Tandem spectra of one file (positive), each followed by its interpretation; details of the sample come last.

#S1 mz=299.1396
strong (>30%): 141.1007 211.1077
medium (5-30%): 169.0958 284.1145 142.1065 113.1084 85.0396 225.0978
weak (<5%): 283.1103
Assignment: Fragments with one fitting formula: 113.1084 C6H13N2+, 85.0396 C3H5N2O+. No formula scored well. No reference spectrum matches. tR 140 s.

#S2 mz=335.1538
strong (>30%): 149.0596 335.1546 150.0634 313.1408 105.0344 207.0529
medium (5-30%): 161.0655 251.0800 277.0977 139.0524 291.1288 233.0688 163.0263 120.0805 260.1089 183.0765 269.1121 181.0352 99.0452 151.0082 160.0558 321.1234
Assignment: Fragments with one fitting formula: 99.0452 C5H7O2+. No formula scored well. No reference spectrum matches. tR 202 s.

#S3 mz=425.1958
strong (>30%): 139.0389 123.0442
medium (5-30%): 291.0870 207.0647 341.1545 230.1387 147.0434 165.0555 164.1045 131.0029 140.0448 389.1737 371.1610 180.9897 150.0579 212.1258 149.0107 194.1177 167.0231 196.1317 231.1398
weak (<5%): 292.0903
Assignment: Best ion formula, uncertain: C25H29O6+. A better scan would help confirm this. tR 95 s.
Peaks:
389.1737 = C25H25O4+
341.1545 = C24H21O2+
291.0870 = C15H15O6+
207.0647 = C11H11O4+
165.0555 = C9H9O3+
147.0434 = C9H7O2+
139.0389 = C7H7O3+
123.0442 = C7H7O2+

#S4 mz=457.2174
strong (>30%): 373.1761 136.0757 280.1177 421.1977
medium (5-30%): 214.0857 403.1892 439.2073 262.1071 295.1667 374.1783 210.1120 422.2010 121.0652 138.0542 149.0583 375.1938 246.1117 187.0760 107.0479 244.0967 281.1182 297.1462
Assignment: Ion C21H33N2O9+, likely [M+H]+ of C21H32N2O9; structure open. tR 104 s.
Peaks:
439.2073 = C21H31N2O8+
421.1977 = C21H29N2O7+
403.1892 = C21H27N2O6+
375.1938 = C20H27N2O5+
373.1761 = C20H25N2O5+
297.1462 = C14H21N2O5+
295.1667 = C15H23N2O4+
280.1177 = C14H18NO5+
262.1071 = C14H16NO4+
246.1117 = C14H16NO3+
244.0967 = C14H14NO3+
214.0857 = C13H12NO2+
210.1120 = C11H16NO3+
187.0760 = C12H11O2+
138.0542 = C7H8NO2+
136.0757 = C8H10NO+
121.0652 = C8H9O+

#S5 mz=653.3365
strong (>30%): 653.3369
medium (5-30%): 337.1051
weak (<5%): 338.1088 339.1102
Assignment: Best ion formula, uncertain: C28H54NaO15+. This ion alone may not settle the call. tR 201 s.

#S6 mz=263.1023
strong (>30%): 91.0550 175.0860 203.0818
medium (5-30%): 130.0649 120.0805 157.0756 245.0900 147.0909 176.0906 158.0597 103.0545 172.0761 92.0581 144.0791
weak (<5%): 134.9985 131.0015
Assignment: [M+H]+ of C13H14N2O4; probably O=C(O)CC1NC(=O)C(Cc2ccccc2)NC1=O or a near isomer. tR 117 s.
Peaks:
203.0818 = C11H11N2O2+
175.0860 = C10H11N2O+
172.0761 = C11H10NO+
158.0597 = C10H8NO+
157.0756 = C10H9N2+
130.0649 = C9H8N+
120.0805 = C8H10N+
103.0545 = C8H7+
91.0550 = C7H7+
Possible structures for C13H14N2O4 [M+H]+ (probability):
0.71 O=C(O)CC1NC(=O)C(Cc2ccccc2)NC1=O
0.04 6-amino-3-benzyl-1,4-oxazocane-2,5,8-trione, NC1CC(=O)OC(=O)C(Cc2ccccc2)NC1=O
0.25 not listed

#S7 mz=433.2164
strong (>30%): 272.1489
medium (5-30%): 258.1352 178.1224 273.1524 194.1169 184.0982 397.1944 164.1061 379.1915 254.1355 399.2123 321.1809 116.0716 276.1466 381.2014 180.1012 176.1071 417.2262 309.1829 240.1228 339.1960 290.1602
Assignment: Mass differences fit 2 H2O to 397.1944. Fragments with one fitting formula: 116.0716 C5H10NO2+. Candidate ion formulas, none certain: C23H33N2O4S+ (92% of fragment height). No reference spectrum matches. tR 165 s.

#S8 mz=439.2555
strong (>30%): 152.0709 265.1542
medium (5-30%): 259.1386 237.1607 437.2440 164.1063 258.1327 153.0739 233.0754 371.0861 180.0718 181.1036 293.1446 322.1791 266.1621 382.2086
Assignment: Best ion formula, uncertain: C21H35N4O6+. This ion alone may not settle the call. tR 174 s.
Peaks:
293.1446 = C10H21N4O6+
266.1621 = C11H24NO6+
265.1542 = C14H21N2O3+
237.1607 = C13H21N2O2+
152.0709 = C8H10NO2+

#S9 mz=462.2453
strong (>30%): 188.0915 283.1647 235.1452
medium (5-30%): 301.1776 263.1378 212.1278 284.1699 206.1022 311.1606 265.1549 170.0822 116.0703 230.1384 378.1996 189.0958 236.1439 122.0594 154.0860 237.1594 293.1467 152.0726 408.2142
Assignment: Ion C20H36N3O9+, likely [M+H]+ of C20H35N3O9; structure open. tR 127 s.
Peaks:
408.2142 = C20H30N3O6+
311.1606 = C15H23N2O5+
301.1776 = C14H25N2O5+
283.1647 = C14H23N2O4+
265.1549 = C14H21N2O3+
237.1594 = C13H21N2O2+
236.1439 = C17H18N+
235.1452 = C13H19N2O2+
230.1384 = C11H20NO4+
212.1278 = C11H18NO3+
206.1022 = C8H16NO5+
188.0915 = C8H14NO4+
170.0822 = C8H12NO3+
154.0860 = C8H12NO2+
122.0594 = C7H8NO+
116.0703 = C5H10NO2+
Possible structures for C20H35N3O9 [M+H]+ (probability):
0.07 CC(C)CC(NC(=O)C(C)NCC(=O)C(O)C(O)C(O)CO)C(=O)N1CCCC1C(=O)O (in silico)
0.05 CCC(C)C(NC(=O)C(C)NCC(=O)C(O)C(O)C(O)CO)C(=O)N1CCCC1C(=O)O (in silico)
0.88 not listed

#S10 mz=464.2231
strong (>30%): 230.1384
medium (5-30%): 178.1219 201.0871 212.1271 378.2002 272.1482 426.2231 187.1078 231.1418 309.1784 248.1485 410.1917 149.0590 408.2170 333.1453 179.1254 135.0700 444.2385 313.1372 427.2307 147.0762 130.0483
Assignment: Mass differences fit 3 H2O to 410.1917. Fragments with one fitting formula: 147.0762 C5H11N2O3+. No formula scored well. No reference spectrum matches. tR 50 s.

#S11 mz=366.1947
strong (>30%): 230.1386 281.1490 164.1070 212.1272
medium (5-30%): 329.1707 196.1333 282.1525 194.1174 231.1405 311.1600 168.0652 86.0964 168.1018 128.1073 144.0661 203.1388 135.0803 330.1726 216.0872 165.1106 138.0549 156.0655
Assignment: Fragments with one fitting formula: 144.0661 C6H10NO3+, 86.0964 C5H12N+. No formula scored well. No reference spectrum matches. tR 29 s.

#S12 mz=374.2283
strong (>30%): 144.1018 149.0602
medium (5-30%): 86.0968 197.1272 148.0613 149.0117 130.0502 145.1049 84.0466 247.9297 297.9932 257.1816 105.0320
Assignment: Best ion formula, uncertain: C17H32N3O6+. tR 133 s.
Peaks:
149.0602 = C9H9O2+
148.0613 = C5H10NO4+
144.1018 = C7H14NO2+
130.0502 = C5H8NO3+
86.0968 = C5H12N+

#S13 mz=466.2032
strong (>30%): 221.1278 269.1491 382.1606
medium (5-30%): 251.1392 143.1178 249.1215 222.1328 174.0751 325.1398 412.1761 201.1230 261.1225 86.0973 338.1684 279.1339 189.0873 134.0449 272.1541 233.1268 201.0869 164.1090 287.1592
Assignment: Best ion formula, uncertain: C18H32N3O11+. tR 31 s.
Peaks:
412.1761 = C18H26N3O8+
382.1606 = C17H24N3O7+
325.1398 = C15H21N2O6+
287.1592 = C13H23N2O5+
269.1491 = C13H21N2O4+
251.1392 = C13H19N2O3+
221.1278 = C12H17N2O2+
201.1230 = C9H17N2O3+
201.0869 = C8H13N2O4+
189.0873 = C7H13N2O4+
143.1178 = C7H15N2O+
134.0449 = C4H8NO4+
86.0973 = C5H12N+

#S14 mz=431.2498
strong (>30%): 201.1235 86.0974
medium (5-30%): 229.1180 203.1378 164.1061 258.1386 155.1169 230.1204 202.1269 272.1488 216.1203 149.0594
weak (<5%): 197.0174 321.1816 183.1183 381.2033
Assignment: Ion C19H35N4O7+, likely [M+H]+ of C19H34N4O7; structure open. A better scan would help confirm this. tR 174 s.
Peaks:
321.1816 = C17H25N2O4+
229.1180 = C10H17N2O4+
201.1235 = C9H17N2O3+
183.1183 = C14H15+
149.0594 = C9H9O2+
86.0974 = C5H12N+

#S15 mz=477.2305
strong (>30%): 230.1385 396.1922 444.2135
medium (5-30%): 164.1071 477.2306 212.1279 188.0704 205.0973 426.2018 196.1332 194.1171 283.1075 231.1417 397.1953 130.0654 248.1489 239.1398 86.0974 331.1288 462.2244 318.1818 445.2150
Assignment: Best ion formula, uncertain: C20H38NaO11+. This ion alone may not settle the call. Some main peaks are unassigned, so the spectrum may be mixed. tR 177 s.

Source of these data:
Species: Homo sapiens
Instrument: maXis
Preparation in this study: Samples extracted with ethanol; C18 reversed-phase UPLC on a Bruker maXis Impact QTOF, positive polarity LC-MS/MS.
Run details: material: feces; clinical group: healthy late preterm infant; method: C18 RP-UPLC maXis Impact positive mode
